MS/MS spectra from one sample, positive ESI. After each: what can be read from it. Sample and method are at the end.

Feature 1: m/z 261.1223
strong (>30%): 261.1222 [C14H17N2O3+ (precursor)]
medium (5-30%): 185.1261 136.0772 [C8H10NO+] 157.1310
weak (<5%): 244.1633 188.0700 [C11H10NO2+ loss of C3H7NO] 155.0811 [C7H11N2O2+] 233.1277 [C13H17N2O2+ loss of CO] 107.0460 [C2H7N2O3+] 197.1268 86.0951 [C5H12N+] 129.1024 [C6H13N2O+] 137.0818 130.0507 [C5H8NO3+] 98.0596 [C5H8NO+] 188.1067 [C12H14NO+ loss of C2H3NO2] 132.0811 [C9H10N+] 234.1334 120.0801 [C8H10N+] 147.1146 226.1542 205.0949 [C11H13N2O2+ loss of C3H4O]
Result: The ion is C14H17N2O3+. Likely class: Carboxylic acids and derivatives. A better scan would help confirm this. Eluted at 1.9 min.

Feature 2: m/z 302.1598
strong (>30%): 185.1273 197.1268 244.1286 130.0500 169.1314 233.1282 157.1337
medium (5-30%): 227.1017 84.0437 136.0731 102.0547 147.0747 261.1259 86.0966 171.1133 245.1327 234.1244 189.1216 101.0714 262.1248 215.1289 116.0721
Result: Small ions: 116.0721 C5H10NO2+, 102.0547 C4H8NO2+, 101.0714 C4H9N2O+, 86.0966 C5H12N+. Possible markers: 86.0966 (leucine or isoleucine immonium). Candidate ion formulas, none certain: C15H20N5O2+, score 0.15. Eluted at 2.2 min.

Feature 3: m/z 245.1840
strong (>30%): 245.1857 [C12H25N2O3+ (precursor)]
medium (5-30%): 86.0958 [C5H12N+]
weak (<5%): 129.1004 [C6H13N2O+] 199.1779 [C11H23N2O+ loss of CH2O2] 130.0514 [C5H8NO3+] 147.1136 [C6H15N2O2+ loss of C6H10O] 202.1247 130.0848 [C6H12NO2+] 86.0758 120.0763 182.1559 131.0892 201.1234 [C9H17N2O3+ loss of C3H8] 227.1774 [C12H23N2O2+ loss of H2O] 181.0636 147.0816 87.0985 106.0455 212.1197 228.1715 86.0376 156.1829
Result: Ion C12H25N2O3+, likely [M+H]+ of C12H24N2O3; structure open. Likely class: Carboxylic acids and derivatives. Eluted at 1.9 min.
Possible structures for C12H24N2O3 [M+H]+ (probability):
Leucylleucine, CC(C)CC(N)C(=O)NC(CC(C)C)C(=O)O: 0.10
H-Leu-Ile-OH, CCC(C)C(NC(=O)C(N)CC(C)C)C(=O)O: 0.04
something else: 0.86

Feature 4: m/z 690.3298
strong (>30%): 690.3341 [C28H48N7O13+ (precursor)] 244.1255 [C5H18N5O6+] 288.1549
medium (5-30%): 688.3134 215.1408 330.1644 414.2365 187.1061 444.2413 455.1987 217.1177 472.2135 332.1442 244.0969 687.3113 189.1282 [C13H17O+] 415.2195 259.1028 344.1697 191.0930 199.0684 285.1227 [C16H17N2O3+]
Result: Ion C28H48N7O13+, likely [M+H]+ of C28H47N7O13; structure open. A better scan would help confirm this. Eluted at 1.8 min.

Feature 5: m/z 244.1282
strong (>30%): 86.0961 [C5H12N+] 197.1294 132.1036 [C6H14NO2+]
medium (5-30%): 199.1801 225.1231 200.1106 129.0985 197.0758 198.1229 [C9H16N3O2+ loss of CH2O2] 118.0869 [C5H12NO2+]
weak (<5%): 129.0662 [C5H9N2O2+] 225.1611 120.0713 92.9565 87.0972 172.0632 84.0293 170.1331 88.0984 102.0547 84.0429 218.1242
Result: Ion C10H18N3O4+, likely [M+H]+ of C10H17N3O4; structure open. A better scan would help confirm this. Eluted at 2.3 min.

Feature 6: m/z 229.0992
strong (>30%): 229.0999 [C10H17N2O2S+ (precursor)] 181.0955 [C9H13N2O2+ loss of CH4S]
medium (5-30%): 125.0680 211.0904 [C10H15N2OS+ loss of H2O] 182.0887 201.1134 183.0943 [C9H15N2S+ loss of CH2O2] 183.1112 [C9H15N2O2+ loss of CH2S]
weak (<5%): 185.0292 212.0976 94.0463 130.0464 198.1400 198.0852 212.0219 128.0658 181.1363 104.0492 [C7H6N+] 202.1055 171.1130 [C8H15N2O2+ loss of C2H2S] 153.1019 [C8H13N2O+ loss of C2H4OS] 167.0782
Result: Ion C10H17N2O2S+, likely [M+H]+ of C10H16N2O2S; structure open. A better scan would help confirm this. Eluted at 2.2 min.
Possible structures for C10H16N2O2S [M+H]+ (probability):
cyclo(methionylpropyl), CSCCC1NC(=O)C2CCCN2C1=O: 0.31
something else: 0.69

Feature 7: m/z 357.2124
strong (>30%): 148.0592 [C5H10NO4+] 226.1171 [C10H16N3O3+] 261.1419 [C11H21N2O5+ loss of C5H8N2] 228.1691 [C11H22N3O2+] 102.0525 86.0927 129.1018 [C6H13N2O+] 242.1443 246.1466 132.1045 243.1338 [C11H19N2O4+]
medium (5-30%): 339.2012 [C16H27N4O4+ loss of H2O] 185.1292 [C9H17N2O2+] 106.0518 217.0763 143.1117 214.1162 [C9H16N3O3+] 183.1433 197.1261 215.1345 116.0696 [C5H10NO2+] 261.1039
Result: Ion C16H29N4O5+, likely [M+H]+ of C16H28N4O5; structure open. A better scan would help confirm this. Eluted at 2.2 min.
Possible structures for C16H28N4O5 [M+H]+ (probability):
Pro-Gln-Ile, CCC(C)C(NC(=O)C(CCC(N)=O)NC(=O)C1CCCN1)C(=O)O: 0.14
something else: 0.86

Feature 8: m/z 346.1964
strong (>30%): 187.1065 [C8H15N2O3+] 215.1010 [C9H15N2O4+] 346.1956 [C15H28N3O6+ (precursor)] 201.1220 [C9H17N2O3+] 229.1119 247.1255
medium (5-30%): 144.1053 269.1630 175.1052 171.1135 [C8H15N2O2+] 86.0983 173.1294 [C8H17N2O2+] 228.1336 [C10H18N3O3+] 110.0708 [C5H8N3+] 244.1213 200.1358 327.2148 244.1619 132.1053 296.1693 230.1250 156.0781
Result: Ion formula probably C15H28N3O6+. A better scan would help confirm this. Eluted at 2.3 min.
Possible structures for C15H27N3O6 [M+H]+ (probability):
Leu-Asp-Val, CC(C)CC(N)C(=O)NC(CC(=O)O)C(=O)NC(C(=O)O)C(C)C: 0.14
Val-Asp-Leu, CC(C)CC(NC(=O)C(CC(=O)O)NC(=O)C(N)C(C)C)C(=O)O: 0.09
Val-Asp-Ile, CCC(C)C(NC(=O)C(CC(=O)O)NC(=O)C(N)C(C)C)C(=O)O: 0.06
something else: 0.71

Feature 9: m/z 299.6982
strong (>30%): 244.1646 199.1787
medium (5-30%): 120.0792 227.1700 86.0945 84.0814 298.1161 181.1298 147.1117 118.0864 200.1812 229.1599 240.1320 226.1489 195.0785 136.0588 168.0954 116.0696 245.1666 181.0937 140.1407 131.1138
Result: Small ions: 86.0945 C5H12N+, 84.0814 C5H10N+. Possible markers: 86.0945 (leucine or isoleucine immonium), 84.0814 (lysine or pipecolate immonium). Eluted at 1.8 min.

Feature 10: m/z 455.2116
strong (>30%): 215.1384 [C10H19N2O3+] 244.1286 [C10H18N3O4+]
medium (5-30%): 455.2149 [C20H31N4O8+ (precursor)] 169.1335 [C9H17N2O+] 216.1449 338.1334 [C15H20N3O6+] 453.2402
weak (<5%): 110.0735 134.0438 [C4H8NO4+] 245.1277 [C14H17N2O2+] 195.0818 261.1208 213.0887 182.0468 231.1065 118.0875 201.1232 147.0760 203.1037 453.2091 185.0923 240.0949
Result: Ion C20H31N4O8+, likely [M+H]+ of C20H30N4O8; structure open. A better scan would help confirm this. Eluted at 1.9 min.
Possible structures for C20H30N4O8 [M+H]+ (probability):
CC(C)C(NC(=O)C1CCCN1C(=O)C(CCC(=O)O)NC(=O)C1CCC(=O)N1)C(=O)O (in silico): 0.13
something else: 0.87

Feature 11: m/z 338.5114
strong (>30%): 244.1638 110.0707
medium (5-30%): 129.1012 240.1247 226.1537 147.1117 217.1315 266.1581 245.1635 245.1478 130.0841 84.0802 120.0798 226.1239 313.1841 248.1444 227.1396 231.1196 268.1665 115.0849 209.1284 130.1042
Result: Small ions: 115.0849 C5H11N2O+, 84.0802 C5H10N+. Eluted at 2.1 min.

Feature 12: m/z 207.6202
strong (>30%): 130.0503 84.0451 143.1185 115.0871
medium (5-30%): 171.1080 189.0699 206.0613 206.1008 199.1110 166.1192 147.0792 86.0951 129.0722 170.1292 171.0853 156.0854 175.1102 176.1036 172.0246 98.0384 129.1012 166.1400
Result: Unknown. Eluted at 1.8 min.

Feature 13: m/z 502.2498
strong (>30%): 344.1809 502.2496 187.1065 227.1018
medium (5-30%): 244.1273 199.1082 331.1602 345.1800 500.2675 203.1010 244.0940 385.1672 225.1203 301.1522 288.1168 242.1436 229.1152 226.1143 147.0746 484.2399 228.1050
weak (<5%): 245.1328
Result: Small ions: 147.0746 C5H11N2O3+. Candidate ion formulas, none certain: C21H36N5O9+, score 0.12. Eluted at 1.8 min.

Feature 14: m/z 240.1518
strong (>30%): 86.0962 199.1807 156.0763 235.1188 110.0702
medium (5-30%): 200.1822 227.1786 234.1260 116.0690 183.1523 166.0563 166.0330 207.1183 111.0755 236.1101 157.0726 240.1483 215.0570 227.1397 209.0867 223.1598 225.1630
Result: Small ions: 86.0962 C5H12N+. Possible markers: 86.0962 (leucine or isoleucine immonium). Eluted at 2.0 min.

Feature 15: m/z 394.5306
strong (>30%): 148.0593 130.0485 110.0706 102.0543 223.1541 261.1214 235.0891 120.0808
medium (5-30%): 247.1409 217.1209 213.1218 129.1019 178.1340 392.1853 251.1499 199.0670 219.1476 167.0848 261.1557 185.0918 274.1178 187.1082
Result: Small ions: 102.0543 C4H8NO2+. Eluted at 1.9 min.

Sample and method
Sample origin: Staphylococcus epidermidis
Instrument: maXis
Run details: material: bacterial culture supernatant extract; setting: healthy human skin isolate; extract: methanol; medium: Tryptic Soy Broth
Study: Staphylococcus healthy skin isolates
